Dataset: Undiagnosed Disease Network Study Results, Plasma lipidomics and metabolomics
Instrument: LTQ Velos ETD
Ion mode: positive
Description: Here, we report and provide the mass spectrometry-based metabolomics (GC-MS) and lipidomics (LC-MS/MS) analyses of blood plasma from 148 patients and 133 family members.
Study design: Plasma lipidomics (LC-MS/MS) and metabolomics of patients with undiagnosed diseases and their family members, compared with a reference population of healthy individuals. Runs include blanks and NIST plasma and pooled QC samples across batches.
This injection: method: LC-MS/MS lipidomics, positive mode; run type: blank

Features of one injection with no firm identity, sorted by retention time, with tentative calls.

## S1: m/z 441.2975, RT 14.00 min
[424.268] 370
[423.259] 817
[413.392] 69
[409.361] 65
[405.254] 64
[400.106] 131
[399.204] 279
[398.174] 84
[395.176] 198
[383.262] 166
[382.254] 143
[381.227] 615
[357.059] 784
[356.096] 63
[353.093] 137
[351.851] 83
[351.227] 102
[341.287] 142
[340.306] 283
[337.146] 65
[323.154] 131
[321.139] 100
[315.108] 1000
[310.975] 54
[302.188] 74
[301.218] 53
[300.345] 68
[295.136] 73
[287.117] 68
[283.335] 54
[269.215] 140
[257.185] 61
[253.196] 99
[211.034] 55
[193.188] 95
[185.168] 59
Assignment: Ion formula C26H42NaO4+; adduct and structure open. Another ion of the same compound would help confirm this. Much of the strong signal is not assigned to this ion.

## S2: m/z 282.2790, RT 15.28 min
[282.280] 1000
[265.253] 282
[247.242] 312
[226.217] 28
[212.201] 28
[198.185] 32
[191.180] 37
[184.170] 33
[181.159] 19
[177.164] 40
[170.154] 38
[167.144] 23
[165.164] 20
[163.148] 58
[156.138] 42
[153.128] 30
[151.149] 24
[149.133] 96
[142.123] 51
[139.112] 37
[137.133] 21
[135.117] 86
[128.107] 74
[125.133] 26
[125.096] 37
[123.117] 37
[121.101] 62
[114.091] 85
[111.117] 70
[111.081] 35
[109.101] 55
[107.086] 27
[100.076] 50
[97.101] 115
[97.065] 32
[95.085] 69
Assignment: Tentatively the lipid FA 18:1 amide (C18H35NO, [M+H]+). (p = 0.53).
Peak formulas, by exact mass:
  282.280 C18H36NO+ (precursor)
  265.253 C18H33O+ (loss of NH3)
  247.242 C18H31+ (loss of H2O + NH3)
  226.217 C14H28NO+ (loss of C4H8)
  212.201 C13H26NO+ (loss of C5H10)
  198.185 C12H24NO+ (loss of C6H12)
  184.170 C11H22NO+ (loss of C7H14)
  181.159 C12H21O+
  170.154 C10H20NO+
  167.144 C11H19O+
  165.164 C12H21+
  156.138 C9H18NO+
  153.128 C10H17O+
  151.149 C11H19+
  149.133 C11H17+
  142.123 C8H16NO+
  139.112 C9H15O+
  137.133 C10H17+
  135.117 C10H15+
  128.107 C7H14NO+
  125.133 C9H17+
  125.096 C8H13O+
  123.117 C9H15+
  121.101 C9H13+
  114.091 C6H12NO+
  111.117 C8H15+
  111.081 C7H11O+
  109.101 C8H13+
  107.086 C8H11+
  100.076 C5H10NO+
  97.101 C7H13+
  97.065 C6H9O+
  95.085 C7H11+

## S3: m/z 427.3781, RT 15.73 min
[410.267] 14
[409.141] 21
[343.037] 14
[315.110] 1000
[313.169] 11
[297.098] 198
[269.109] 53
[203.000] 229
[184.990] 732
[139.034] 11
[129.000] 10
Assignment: Ion formula C26H51O4+; adduct and structure open. A better scan would help confirm this. Much of the strong signal is not assigned to this ion.
